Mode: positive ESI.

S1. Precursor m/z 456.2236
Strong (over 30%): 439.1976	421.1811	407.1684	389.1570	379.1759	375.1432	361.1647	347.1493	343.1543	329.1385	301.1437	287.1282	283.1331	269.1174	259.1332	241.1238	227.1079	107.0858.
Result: Likely formula C22H30O9 ([M+NH4]+, ion C22H34NO9+). Confidence 0.91. Eluted at 481 s.
Fragment ions: m/z 107.0858 C8H11+; m/z 227.1079 C15H15O2+; m/z 259.1332 C16H19O3+; m/z 329.1385 C19H21O5+; m/z 343.1543 C20H23O5+; m/z 347.1493 C19H23O6+; m/z 361.1647 C20H25O6+ (C2H9NO3 lost); m/z 375.1432 C20H23O7+ (C2H11NO2 lost); m/z 379.1759 C20H27O7+ (C2H7NO2 lost); m/z 439.1976 C22H31O9+ (NH3 lost)

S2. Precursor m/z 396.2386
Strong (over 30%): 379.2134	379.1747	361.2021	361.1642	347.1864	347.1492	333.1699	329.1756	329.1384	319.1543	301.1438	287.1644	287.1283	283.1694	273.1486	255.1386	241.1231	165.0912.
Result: Likely formula C21H30O6 ([M+NH4]+, ion C21H34NO6+). Confidence 0.95. Eluted at 488 s.
Fragment ions: m/z 165.0912 C10H13O2+; m/z 283.1694 C19H23O2+; m/z 287.1644 C18H23O3+; m/z 301.1438 C18H21O4+ (C3H13NO2 lost); m/z 319.1543 C18H23O5+ (C3H11NO lost); m/z 329.1756 C20H25O4+ (CH9NO2 lost); m/z 333.1699 C19H25O5+ (C2H9NO lost); m/z 347.1864 C20H27O5+ (CH7NO lost); m/z 361.2021 C21H29O5+ (H2O + NH3 lost)

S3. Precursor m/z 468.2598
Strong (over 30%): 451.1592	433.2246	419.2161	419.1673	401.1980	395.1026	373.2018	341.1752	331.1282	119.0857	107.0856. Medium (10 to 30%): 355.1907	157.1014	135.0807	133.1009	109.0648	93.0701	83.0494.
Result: Likely formula C24H34O8 ([M+NH4]+, ion C24H38NO8+). Confidence 0.97. Eluted at 532 s.
Fragment ions: m/z 83.0494 C5H7O+; m/z 93.0701 C7H9+; m/z 107.0856 C8H11+; m/z 109.0648 C7H9O+; m/z 119.0857 C9H11+; m/z 133.1009 C10H13+; m/z 135.0807 C9H11O+; m/z 157.1014 C12H13+; m/z 341.1752 C21H25O4+; m/z 355.1907 C22H27O4+; m/z 373.2018 C22H29O5+ (C2H9NO3 lost)

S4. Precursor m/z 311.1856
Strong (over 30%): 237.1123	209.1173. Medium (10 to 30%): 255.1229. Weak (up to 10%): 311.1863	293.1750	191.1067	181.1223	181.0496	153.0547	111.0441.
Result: Likely formula C17H26O5 ([M+H]+, ion C17H27O5+). Confidence 0.83. Eluted at 547 s.
Fragment ions: m/z 153.0547 C8H9O3+; m/z 181.0496 C9H9O4+; m/z 191.1067 C12H15O2+; m/z 209.1173 C12H17O3+; m/z 237.1123 C13H17O4+ (C4H10O lost); m/z 255.1229 C13H19O5+ (C4H8 lost); m/z 293.1750 C17H25O4+ (H2O lost); m/z 311.1863 C17H27O5+ precursor

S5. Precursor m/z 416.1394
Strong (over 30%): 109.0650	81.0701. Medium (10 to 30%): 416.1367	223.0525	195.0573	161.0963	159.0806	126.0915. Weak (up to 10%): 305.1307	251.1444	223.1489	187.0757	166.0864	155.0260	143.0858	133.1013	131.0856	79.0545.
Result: Best ion formula, uncertain: C20H28Cl2NO4+. Confidence 0.62. Eluted at 524 s.
Fragment ions: m/z 79.0545 C6H7+; m/z 81.0701 C6H9+; m/z 109.0650 C7H9O+; m/z 126.0915 C7H12NO+; m/z 131.0856 C10H11+; m/z 133.1013 C10H13+; m/z 143.0858 C11H11+; m/z 155.0260 C8H8ClO+; m/z 159.0806 C11H11O+; m/z 161.0963 C11H13O+; m/z 166.0864 C9H12NO2+; m/z 187.0757 C12H11O2+; m/z 195.0573 C11H12ClO+; m/z 223.0525 C12H12ClO2+; m/z 223.1489 C17H19+; m/z 305.1307 C18H22ClO2+; m/z 416.1367 C20H28Cl2NO4+ precursor

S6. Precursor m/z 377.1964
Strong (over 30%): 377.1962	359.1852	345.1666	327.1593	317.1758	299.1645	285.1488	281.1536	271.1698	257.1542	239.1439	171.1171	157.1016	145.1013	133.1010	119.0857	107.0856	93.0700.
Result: Likely formula C21H28O6 ([M+H]+, ion C21H29O6+). Class: Prenol lipids. Confidence 0.88. Eluted at 532 s.
Fragment ions: m/z 93.0700 C7H9+; m/z 107.0856 C8H11+; m/z 119.0857 C9H11+; m/z 133.1010 C10H13+; m/z 145.1013 C11H13+; m/z 157.1016 C12H13+; m/z 171.1171 C13H15+; m/z 239.1439 C17H19O+; m/z 257.1542 C17H21O2+; m/z 271.1698 C18H23O2+; m/z 281.1536 C19H21O2+ (C2H8O4 lost); m/z 285.1488 C18H21O3+ (C3H8O3 lost); m/z 299.1645 C19H23O3+ (C2H6O3 lost); m/z 317.1758 C19H25O4+ (C2H4O2 lost); m/z 327.1593 C20H23O4+ (CH6O2 lost); m/z 359.1852 C21H27O5+ (H2O lost); m/z 377.1962 C21H29O6+ precursor

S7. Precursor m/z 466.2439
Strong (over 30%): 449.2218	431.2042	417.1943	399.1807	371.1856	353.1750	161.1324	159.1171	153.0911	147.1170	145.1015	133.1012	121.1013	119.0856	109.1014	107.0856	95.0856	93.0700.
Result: Likely formula C24H32O8 ([M+NH4]+, ion C24H36NO8+). Confidence 0.95. Eluted at 512 s.
Fragment ions: m/z 93.0700 C7H9+; m/z 95.0856 C7H11+; m/z 107.0856 C8H11+; m/z 109.1014 C8H13+; m/z 119.0856 C9H11+; m/z 121.1013 C9H13+; m/z 133.1012 C10H13+; m/z 145.1015 C11H13+; m/z 147.1170 C11H15+; m/z 153.0911 C9H13O2+; m/z 159.1171 C12H15+; m/z 161.1324 C12H17+; m/z 353.1750 C22H25O4+; m/z 371.1856 C22H27O5+ (C2H9NO3 lost); m/z 399.1807 C23H27O6+ (CH9NO2 lost)

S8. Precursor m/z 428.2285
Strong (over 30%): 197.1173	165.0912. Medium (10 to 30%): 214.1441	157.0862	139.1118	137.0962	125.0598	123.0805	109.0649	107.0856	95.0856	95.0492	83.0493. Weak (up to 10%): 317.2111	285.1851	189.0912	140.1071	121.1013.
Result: Likely formula C21H30O8 ([M+NH4]+, ion C21H34NO8+). This scan alone may not settle the call. Confidence 0.88. Eluted at 499 s.
Fragment ions: m/z 83.0493 C5H7O+; m/z 95.0492 C6H7O+; m/z 95.0856 C7H11+; m/z 107.0856 C8H11+; m/z 109.0649 C7H9O+; m/z 121.1013 C9H13+; m/z 123.0805 C8H11O+; m/z 125.0598 C7H9O2+; m/z 137.0962 C9H13O+; m/z 139.1118 C9H15O+; m/z 157.0862 C8H13O3+; m/z 165.0912 C10H13O2+; m/z 189.0912 C12H13O2+; m/z 197.1173 C11H17O3+; m/z 214.1441 C11H20NO3+; m/z 285.1851 C19H25O2+; m/z 317.2111 C20H29O3+

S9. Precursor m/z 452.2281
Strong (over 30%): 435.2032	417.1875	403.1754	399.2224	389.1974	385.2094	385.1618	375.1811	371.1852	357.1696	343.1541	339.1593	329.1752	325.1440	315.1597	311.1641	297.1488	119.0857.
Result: Composition C23H34NO8+; not identified further. Confidence 1.00. Eluted at 486 s.
Fragment ions: m/z 119.0857 C9H11+; m/z 311.1641 C20H23O3+; m/z 315.1597 C19H23O4+; m/z 325.1440 C20H21O4+; m/z 329.1752 C20H25O4+; m/z 339.1593 C21H23O4+; m/z 343.1541 C20H23O5+; m/z 357.1696 C21H25O5+ (C2H9NO3 lost); m/z 371.1852 C22H27O5+ (CH7NO3 lost); m/z 375.1811 C21H27O6+ (C2H7NO2 lost); m/z 385.2094 C19H31NO7+•; m/z 389.1974 C22H29O6+ (CH5NO2 lost); m/z 403.1754 C22H27O7+ (CH7NO lost); m/z 435.2032 C23H31O8+ (NH3 lost)

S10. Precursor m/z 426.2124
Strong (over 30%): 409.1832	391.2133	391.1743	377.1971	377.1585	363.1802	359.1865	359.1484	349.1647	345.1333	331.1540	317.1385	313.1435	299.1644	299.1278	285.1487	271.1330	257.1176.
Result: Composition C21H32NO8+; not identified further. Confidence 1.00. Eluted at 499 s.
Fragment ions: m/z 285.1487 C18H21O3+; m/z 299.1278 C18H19O4+; m/z 299.1644 C19H23O3+; m/z 313.1435 C19H21O4+; m/z 317.1385 C18H21O5+; m/z 331.1540 C19H23O5+ (C2H9NO3 lost); m/z 345.1333 C19H21O6+ (C2H11NO2 lost); m/z 349.1647 C19H25O6+ (C2H7NO2 lost); m/z 359.1484 C20H23O6+ (CH9NO2 lost); m/z 363.1802 C20H27O6+ (CH5NO2 lost); m/z 391.1743 C21H27O7+ (H2O + NH3 lost)

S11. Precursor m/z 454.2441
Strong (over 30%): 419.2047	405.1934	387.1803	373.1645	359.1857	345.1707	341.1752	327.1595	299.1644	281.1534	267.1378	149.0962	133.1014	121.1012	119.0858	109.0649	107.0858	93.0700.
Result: Likely formula C23H32O8 ([M+NH4]+, ion C23H36NO8+). Class: Prenol lipids. Confidence 0.96. Eluted at 532 s.
Fragment ions: m/z 93.0700 C7H9+; m/z 107.0858 C8H11+; m/z 109.0649 C7H9O+; m/z 119.0858 C9H11+; m/z 121.1012 C9H13+; m/z 133.1014 C10H13+; m/z 149.0962 C10H13O+; m/z 327.1595 C20H23O4+; m/z 341.1752 C21H25O4+; m/z 345.1707 C20H25O5+; m/z 359.1857 C21H27O5+ (C2H9NO3 lost); m/z 373.1645 C21H25O6+ (C2H11NO2 lost); m/z 387.1803 C22H27O6+ (CH9NO2 lost)

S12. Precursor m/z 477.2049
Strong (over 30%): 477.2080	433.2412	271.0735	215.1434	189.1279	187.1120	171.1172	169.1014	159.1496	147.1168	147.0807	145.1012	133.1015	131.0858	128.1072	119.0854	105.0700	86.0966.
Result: Fragments with one fitting formula: 171.1172 C13H15+, 169.1014 C13H13+, 159.1496 C8H19N2O+, 147.1168 C11H15+, 145.1012 C11H13+, 133.1015 C10H13+, 131.0858 C10H11+, 128.1072 C7H14NO+, 119.0854 C9H11+, 105.0700 C8H9+, 86.0966 C5H12N+. Ranked ion formulas (unconfirmed): C27H30ClN4O2+, score 0.08. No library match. Eluted at 527 s.

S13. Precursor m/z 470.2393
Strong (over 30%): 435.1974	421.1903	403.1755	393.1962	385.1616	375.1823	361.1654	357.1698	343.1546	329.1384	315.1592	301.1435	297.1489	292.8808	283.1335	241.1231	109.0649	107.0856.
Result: Likely formula C23H32O9 ([M+NH4]+, ion C23H36NO9+). Confidence 0.97. Eluted at 482 s.
Fragment ions: m/z 107.0856 C8H11+; m/z 109.0649 C7H9O+; m/z 241.1231 C16H17O2+; m/z 343.1546 C20H23O5+; m/z 357.1698 C21H25O5+; m/z 361.1654 C20H25O6+; m/z 403.1755 C22H27O7+ (CH9NO2 lost)

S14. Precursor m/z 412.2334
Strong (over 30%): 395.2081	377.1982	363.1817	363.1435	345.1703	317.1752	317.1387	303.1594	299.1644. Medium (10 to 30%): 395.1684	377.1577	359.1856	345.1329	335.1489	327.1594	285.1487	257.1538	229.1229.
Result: Likely formula C21H30O7 ([M+NH4]+, ion C21H34NO7+). Confidence 0.98. Eluted at 490 s.
Fragment ions: m/z 285.1487 C18H21O3+; m/z 299.1644 C19H23O3+; m/z 303.1594 C18H23O4+; m/z 317.1387 C18H21O5+ (C3H13NO2 lost); m/z 317.1752 C19H25O4+ (C2H9NO3 lost); m/z 327.1594 C20H23O4+ (CH11NO3 lost); m/z 335.1489 C18H23O6+ (C3H11NO lost); m/z 345.1703 C20H25O5+ (CH9NO2 lost); m/z 359.1856 C21H27O5+ (2 H2O + NH3 lost); m/z 363.1817 C20H27O6+ (CH7NO lost); m/z 395.2081 C21H31O7+ (NH3 lost)

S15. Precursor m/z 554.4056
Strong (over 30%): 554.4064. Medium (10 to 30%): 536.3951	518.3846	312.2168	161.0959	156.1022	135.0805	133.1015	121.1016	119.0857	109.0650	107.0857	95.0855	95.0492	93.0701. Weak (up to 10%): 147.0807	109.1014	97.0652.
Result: Best ion formula, uncertain: C31H56NO7+. This scan alone may not settle the call. Confidence 0.89. Eluted at 487 s.
Fragment ions: m/z 93.0701 C7H9+; m/z 95.0492 C6H7O+; m/z 95.0855 C7H11+; m/z 97.0652 C6H9O+; m/z 107.0857 C8H11+; m/z 109.0650 C7H9O+; m/z 109.1014 C8H13+; m/z 119.0857 C9H11+; m/z 121.1016 C9H13+; m/z 133.1015 C10H13+; m/z 135.0805 C9H11O+; m/z 147.0807 C10H11O+; m/z 156.1022 C8H14NO2+; m/z 161.0959 C11H13O+; m/z 312.2168 C17H30NO4+; m/z 518.3846 C31H52NO5+ (2 H2O lost); m/z 536.3951 C31H54NO6+ (H2O lost); m/z 554.4064 C31H56NO7+ precursor

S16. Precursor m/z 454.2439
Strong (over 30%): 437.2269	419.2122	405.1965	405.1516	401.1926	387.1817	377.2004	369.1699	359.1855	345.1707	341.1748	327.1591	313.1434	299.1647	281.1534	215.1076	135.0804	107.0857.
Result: Likely formula C23H32O8 ([M+NH4]+, ion C23H36NO8+). Confidence 0.93. Eluted at 500 s.
Fragment ions: m/z 107.0857 C8H11+; m/z 135.0804 C9H11O+; m/z 215.1076 C14H15O2+; m/z 327.1591 C20H23O4+; m/z 341.1748 C21H25O4+; m/z 345.1707 C20H25O5+; m/z 359.1855 C21H27O5+ (C2H9NO3 lost); m/z 369.1699 C22H25O5+ (CH11NO3 lost); m/z 387.1817 C22H27O6+ (CH9NO2 lost)

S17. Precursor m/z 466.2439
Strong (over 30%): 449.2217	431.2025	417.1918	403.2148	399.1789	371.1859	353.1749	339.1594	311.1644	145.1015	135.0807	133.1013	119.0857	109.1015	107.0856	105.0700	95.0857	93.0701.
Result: Composition C24H36NO8+; not identified further. Confidence 1.00. Eluted at 518 s.
Fragment ions: m/z 93.0701 C7H9+; m/z 95.0857 C7H11+; m/z 105.0700 C8H9+; m/z 107.0856 C8H11+; m/z 109.1015 C8H13+; m/z 119.0857 C9H11+; m/z 133.1013 C10H13+; m/z 135.0807 C9H11O+; m/z 145.1015 C11H13+; m/z 339.1594 C21H23O4+; m/z 353.1749 C22H25O4+; m/z 371.1859 C22H27O5+ (C2H9NO3 lost); m/z 417.1918 C23H29O7+ (CH7NO lost)

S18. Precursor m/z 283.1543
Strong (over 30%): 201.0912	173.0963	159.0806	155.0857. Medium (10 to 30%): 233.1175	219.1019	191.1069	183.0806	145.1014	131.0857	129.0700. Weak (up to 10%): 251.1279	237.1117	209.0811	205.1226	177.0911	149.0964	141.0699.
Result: Likely formula C15H22O5 ([M+H]+, ion C15H23O5+). Confidence 0.89. Eluted at 513 s.
Fragment ions: m/z 129.0700 C10H9+; m/z 131.0857 C10H11+; m/z 141.0699 C11H9+; m/z 145.1014 C11H13+; m/z 149.0964 C10H13O+; m/z 155.0857 C12H11+; m/z 173.0963 C12H13O+; m/z 177.0911 C11H13O2+; m/z 183.0806 C13H11O+; m/z 191.1069 C12H15O2+ (C3H8O3 lost); m/z 201.0912 C13H13O2+ (C2H10O3 lost); m/z 205.1226 C13H17O2+ (C2H6O3 lost); m/z 209.0811 C11H13O4+ (C4H10O lost); m/z 219.1019 C13H15O3+ (C2H8O2 lost); m/z 233.1175 C14H17O3+ (CH6O2 lost); m/z 237.1117 C13H17O4+ (C2H6O lost); m/z 251.1279 C14H19O4+ (CH4O lost)

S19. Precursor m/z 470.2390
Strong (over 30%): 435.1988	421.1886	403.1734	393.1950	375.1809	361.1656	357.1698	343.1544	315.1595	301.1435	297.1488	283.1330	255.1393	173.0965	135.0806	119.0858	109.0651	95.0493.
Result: Composition C23H36NO9+; not identified further. Confidence 1.00. Eluted at 495 s.
Fragment ions: m/z 95.0493 C6H7O+; m/z 109.0651 C7H9O+; m/z 119.0858 C9H11+; m/z 135.0806 C9H11O+; m/z 173.0965 C12H13O+; m/z 343.1544 C20H23O5+; m/z 357.1698 C21H25O5+; m/z 361.1656 C20H25O6+; m/z 375.1809 C21H27O6+ (C2H9NO3 lost)

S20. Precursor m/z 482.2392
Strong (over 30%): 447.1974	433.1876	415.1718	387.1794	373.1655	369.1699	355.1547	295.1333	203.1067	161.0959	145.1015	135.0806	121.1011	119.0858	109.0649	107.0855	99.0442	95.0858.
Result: Likely formula C24H32O9 ([M+NH4]+, ion C24H36NO9+). This scan alone may not settle the call. Confidence 0.84. Eluted at 484 s.
Fragment ions: m/z 95.0858 C7H11+; m/z 99.0442 C5H7O2+; m/z 107.0855 C8H11+; m/z 109.0649 C7H9O+; m/z 119.0858 C9H11+; m/z 121.1011 C9H13+; m/z 135.0806 C9H11O+; m/z 145.1015 C11H13+; m/z 161.0959 C11H13O+; m/z 203.1067 C13H15O2+; m/z 355.1547 C21H23O5+; m/z 369.1699 C22H25O5+; m/z 373.1655 C21H25O6+; m/z 433.1876 C23H29O8+ (CH7NO lost)

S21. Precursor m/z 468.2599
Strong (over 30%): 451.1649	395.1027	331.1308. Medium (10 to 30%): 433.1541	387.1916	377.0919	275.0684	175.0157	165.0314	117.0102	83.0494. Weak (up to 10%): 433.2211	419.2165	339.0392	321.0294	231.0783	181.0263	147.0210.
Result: Likely formula C24H34O8 ([M+NH4]+, ion C24H38NO8+). Some main peaks are unassigned, so the spectrum may be mixed. Eluted at 527 s.

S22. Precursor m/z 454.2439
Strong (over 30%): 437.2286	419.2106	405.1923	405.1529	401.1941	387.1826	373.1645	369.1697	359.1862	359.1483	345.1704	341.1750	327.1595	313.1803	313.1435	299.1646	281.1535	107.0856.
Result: Likely formula C23H32O8 ([M+NH4]+, ion C23H36NO8+). Confidence 0.98. Eluted at 493 s.
Fragment ions: m/z 107.0856 C8H11+; m/z 313.1803 C20H25O3+; m/z 327.1595 C20H23O4+; m/z 341.1750 C21H25O4+; m/z 345.1704 C20H25O5+; m/z 359.1483 C20H23O6+ (C3H13NO2 lost); m/z 359.1862 C21H27O5+ (C2H9NO3 lost); m/z 369.1697 C22H25O5+ (CH11NO3 lost); m/z 373.1645 C21H25O6+ (C2H11NO2 lost); m/z 405.1923 C22H29O7+ (CH7NO lost)

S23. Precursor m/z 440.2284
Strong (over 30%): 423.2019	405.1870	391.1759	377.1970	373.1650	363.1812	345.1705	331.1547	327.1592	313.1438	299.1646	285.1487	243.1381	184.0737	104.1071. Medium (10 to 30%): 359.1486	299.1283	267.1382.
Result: Neutral losses: NH3 to 423.2019. Ranked ion formulas (unconfirmed): C22H34NO8+, score 0.72. Under C22H34NO8+: main product ions: 423.2019 C22H31O8+, 391.1759 C21H27O7+, 377.1970 C21H29O6+, 373.1650 C21H25O6+, 363.1812 C20H27O6+, 359.1486 C20H23O6+, 345.1705 C20H25O5+, 331.1547 C19H23O5+, 327.1592 C20H23O4+, 313.1438 C19H21O4+, 299.1646 C19H23O3+, 243.1381 C16H19O2+. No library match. Eluted at 514 s.

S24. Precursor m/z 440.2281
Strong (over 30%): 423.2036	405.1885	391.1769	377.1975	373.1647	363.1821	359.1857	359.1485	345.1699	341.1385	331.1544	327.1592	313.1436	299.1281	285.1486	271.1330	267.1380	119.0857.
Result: Likely formula C22H30O8 ([M+NH4]+, ion C22H34NO8+). Confidence 0.95. Eluted at 508 s.
Fragment ions: m/z 119.0857 C9H11+; m/z 313.1436 C19H21O4+; m/z 327.1592 C20H23O4+; m/z 331.1544 C19H23O5+; m/z 341.1385 C20H21O5+ (C2H13NO3 lost); m/z 345.1699 C20H25O5+ (C2H9NO3 lost); m/z 359.1485 C20H23O6+ (C2H11NO2 lost); m/z 359.1857 C21H27O5+ (CH7NO3 lost); m/z 373.1647 C21H25O6+ (CH9NO2 lost); m/z 377.1975 C21H29O6+ (CH5NO2 lost)

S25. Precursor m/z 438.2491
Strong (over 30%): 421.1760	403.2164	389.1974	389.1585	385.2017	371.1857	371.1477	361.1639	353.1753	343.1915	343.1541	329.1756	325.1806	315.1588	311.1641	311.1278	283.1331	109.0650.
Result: Likely formula C23H32O7 ([M+NH4]+, ion C23H36NO7+). Confidence 0.96. Eluted at 516 s.
Fragment ions: m/z 109.0650 C7H9O+; m/z 311.1641 C20H23O3+; m/z 325.1806 C21H25O3+; m/z 329.1756 C20H25O4+; m/z 343.1541 C20H23O5+ (C3H13NO2 lost); m/z 343.1915 C21H27O4+ (C2H9NO3 lost); m/z 353.1753 C22H25O4+ (CH11NO3 lost); m/z 361.1639 C20H25O6+ (C3H11NO lost); m/z 371.1857 C22H27O5+ (CH9NO2 lost); m/z 385.2017 C23H29O5+ (2 H2O + NH3 lost); m/z 389.1974 C22H29O6+ (CH7NO lost)

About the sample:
Source given for the study: Ocean Environmental Samples
Instrument: Q Exactive
Sample metadata: method: Q Exactive
Study: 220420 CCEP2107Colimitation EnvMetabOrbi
Tags: Ocean
